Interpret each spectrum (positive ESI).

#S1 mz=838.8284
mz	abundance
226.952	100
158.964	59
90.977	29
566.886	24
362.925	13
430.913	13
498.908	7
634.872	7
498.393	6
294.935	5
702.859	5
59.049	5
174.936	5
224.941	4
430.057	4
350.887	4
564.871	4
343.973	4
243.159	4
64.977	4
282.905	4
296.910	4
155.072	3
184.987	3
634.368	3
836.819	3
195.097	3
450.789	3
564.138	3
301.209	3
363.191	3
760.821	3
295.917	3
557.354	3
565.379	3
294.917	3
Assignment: Reads as salt cluster ion (C9H16O25P2Na11+). (p = 0.66). Elutes at 1303 s.

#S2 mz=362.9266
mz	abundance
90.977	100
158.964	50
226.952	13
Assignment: Reads as salt cluster ion (C5H5O10Na6+). (p = 0.94). Elutes at 1336 s.

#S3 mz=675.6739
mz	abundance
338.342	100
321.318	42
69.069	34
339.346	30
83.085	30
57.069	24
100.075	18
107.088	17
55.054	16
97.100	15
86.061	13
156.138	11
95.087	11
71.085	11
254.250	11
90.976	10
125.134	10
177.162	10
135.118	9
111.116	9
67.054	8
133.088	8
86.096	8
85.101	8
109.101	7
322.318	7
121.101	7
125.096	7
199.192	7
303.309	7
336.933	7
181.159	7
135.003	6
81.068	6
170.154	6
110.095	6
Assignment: Likely the lipid FA 22:1 amide (C22H43NO, [2M+H]+). This ion alone may not settle the call. (p = 0.85). Elutes at 1331 s.

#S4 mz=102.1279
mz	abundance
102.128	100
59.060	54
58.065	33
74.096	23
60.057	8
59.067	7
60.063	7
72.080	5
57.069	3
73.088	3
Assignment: Mass differences fit C2H4 to 74.096. Fragment formulas: 74.096 C4H12N+, 72.080 C4H10N+, 58.065 C3H8N+, 57.069 C4H9+. The ion is C6H16N+. Elutes at 1305 s.

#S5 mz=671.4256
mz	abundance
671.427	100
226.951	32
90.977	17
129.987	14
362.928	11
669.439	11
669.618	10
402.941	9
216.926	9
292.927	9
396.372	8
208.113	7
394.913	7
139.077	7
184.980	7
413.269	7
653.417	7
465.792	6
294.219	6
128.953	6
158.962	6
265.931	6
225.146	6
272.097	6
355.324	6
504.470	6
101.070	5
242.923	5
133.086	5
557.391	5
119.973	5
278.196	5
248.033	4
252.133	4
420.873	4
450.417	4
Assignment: Mass differences fit H2O to 653.417. Fragments with one fitting formula: 133.086 C6H13O3+. Elutes at 1327 s.

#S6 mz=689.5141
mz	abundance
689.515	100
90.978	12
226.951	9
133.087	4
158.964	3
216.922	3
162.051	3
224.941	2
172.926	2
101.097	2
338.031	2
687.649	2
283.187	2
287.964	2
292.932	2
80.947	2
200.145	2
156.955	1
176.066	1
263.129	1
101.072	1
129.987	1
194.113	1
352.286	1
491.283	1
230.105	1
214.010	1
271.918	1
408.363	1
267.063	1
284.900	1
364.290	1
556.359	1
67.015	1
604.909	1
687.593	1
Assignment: Fragments with one fitting formula: 133.087 C6H13O3+, 101.097 C6H13O+. Elutes at 1351 s.

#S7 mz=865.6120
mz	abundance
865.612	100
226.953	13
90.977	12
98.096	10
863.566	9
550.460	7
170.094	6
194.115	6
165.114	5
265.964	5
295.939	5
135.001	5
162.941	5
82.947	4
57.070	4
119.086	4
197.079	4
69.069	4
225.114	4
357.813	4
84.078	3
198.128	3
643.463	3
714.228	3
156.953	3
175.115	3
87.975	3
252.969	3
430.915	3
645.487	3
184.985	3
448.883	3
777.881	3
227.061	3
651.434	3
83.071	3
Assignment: Fragments with one fitting formula: 119.086 C9H11+, 98.096 C6H12N+, 57.070 C4H9+. Elutes at 1361 s.

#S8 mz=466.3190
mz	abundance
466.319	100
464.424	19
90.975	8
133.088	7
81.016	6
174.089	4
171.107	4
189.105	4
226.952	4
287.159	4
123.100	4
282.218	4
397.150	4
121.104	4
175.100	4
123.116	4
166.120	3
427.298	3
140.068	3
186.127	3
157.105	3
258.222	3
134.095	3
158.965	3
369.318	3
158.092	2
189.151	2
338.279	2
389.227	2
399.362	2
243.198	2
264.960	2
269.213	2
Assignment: Fragments with one fitting formula: 158.092 C6H12N3O2+, 123.116 C9H15+. Elutes at 1364 s.

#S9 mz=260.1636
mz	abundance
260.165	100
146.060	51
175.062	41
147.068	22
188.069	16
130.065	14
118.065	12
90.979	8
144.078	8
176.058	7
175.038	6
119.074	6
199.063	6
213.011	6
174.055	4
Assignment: Ion C16H22NO2+, likely [M+H]+ of C16H21NO2; structure open. This scan alone may not settle the call. (p = 0.87). Elutes at 1305 s.
Structure candidates for C16H21NO2 [M+H]+, most likely first: 0.31 2-heptyl-3-hydroxy-4(1H)-Quinolone, CCCCCCCc1nc2ccccc2c(O)c1O; 0.69 other

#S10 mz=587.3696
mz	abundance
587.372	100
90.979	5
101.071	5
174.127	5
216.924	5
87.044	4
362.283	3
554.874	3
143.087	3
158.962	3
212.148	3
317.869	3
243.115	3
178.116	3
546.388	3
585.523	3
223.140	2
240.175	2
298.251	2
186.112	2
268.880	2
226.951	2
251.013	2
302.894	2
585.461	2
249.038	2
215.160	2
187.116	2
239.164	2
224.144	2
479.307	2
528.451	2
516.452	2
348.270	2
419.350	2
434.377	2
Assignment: Fragments with one fitting formula: 174.127 C12H16N+, 101.071 C4H9N2O+, 87.044 C4H7O2+. Elutes at 1310 s.

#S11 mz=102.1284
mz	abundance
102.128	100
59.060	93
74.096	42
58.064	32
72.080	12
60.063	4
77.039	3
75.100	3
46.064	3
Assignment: Mass differences fit C2H4 to 74.096. Fragments with one fitting formula: 74.096 C4H12N+. Elutes at 1279 s.

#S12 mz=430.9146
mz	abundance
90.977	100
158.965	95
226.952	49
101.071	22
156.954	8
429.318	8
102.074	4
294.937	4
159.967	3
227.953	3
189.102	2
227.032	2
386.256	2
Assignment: Reads as salt cluster ion (C6H6O12Na7+). (p = 0.84). Elutes at 1290 s.

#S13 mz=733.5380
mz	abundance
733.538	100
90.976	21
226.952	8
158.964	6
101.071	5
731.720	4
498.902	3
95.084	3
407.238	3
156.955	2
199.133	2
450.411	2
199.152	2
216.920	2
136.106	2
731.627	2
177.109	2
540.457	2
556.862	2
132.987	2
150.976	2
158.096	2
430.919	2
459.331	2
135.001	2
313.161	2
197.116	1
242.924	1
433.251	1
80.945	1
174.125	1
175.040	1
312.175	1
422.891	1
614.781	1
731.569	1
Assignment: Fragments with one fitting formula: 158.096 C11H12N+, 101.071 C4H9N2O+. Elutes at 1353 s.

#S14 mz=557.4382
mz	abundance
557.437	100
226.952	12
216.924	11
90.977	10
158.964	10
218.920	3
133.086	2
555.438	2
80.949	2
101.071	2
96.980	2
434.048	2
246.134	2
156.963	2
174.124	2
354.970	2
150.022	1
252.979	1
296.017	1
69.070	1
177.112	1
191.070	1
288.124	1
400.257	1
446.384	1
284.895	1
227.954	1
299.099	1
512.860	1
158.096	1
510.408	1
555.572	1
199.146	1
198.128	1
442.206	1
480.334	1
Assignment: Fragments with one fitting formula: 158.096 C11H12N+, 133.086 C6H13O3+, 101.071 C4H9N2O+, 69.070 C5H9+. Elutes at 1346 s.

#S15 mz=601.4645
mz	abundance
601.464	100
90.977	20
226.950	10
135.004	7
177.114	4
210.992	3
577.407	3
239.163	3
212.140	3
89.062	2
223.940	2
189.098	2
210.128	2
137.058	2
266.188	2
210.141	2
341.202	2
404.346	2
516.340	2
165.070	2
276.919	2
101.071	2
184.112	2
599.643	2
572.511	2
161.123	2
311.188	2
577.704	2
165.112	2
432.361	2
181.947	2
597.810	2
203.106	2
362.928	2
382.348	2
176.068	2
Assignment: Fragments with one fitting formula: 165.112 C7H17O4+, 101.071 C4H9N2O+. Elutes at 1346 s.

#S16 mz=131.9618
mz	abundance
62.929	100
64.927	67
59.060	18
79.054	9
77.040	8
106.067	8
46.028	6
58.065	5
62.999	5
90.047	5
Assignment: Reads as inorganic or metal-containing ion. (p = 0.80). Elutes at 1355 s.

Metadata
Organism: Pseudomonas aeruginosa
Mass spectrometer: timsTOF Pro
Time: grown to OD600 about 2
Material: bacterial cell pellet
Method: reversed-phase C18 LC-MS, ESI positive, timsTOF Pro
Extract: methanol
Strain: isolate MHH17546
Medium: LB medium
Dataset: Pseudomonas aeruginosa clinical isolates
Keywords: Pseudomonas aeruginosa
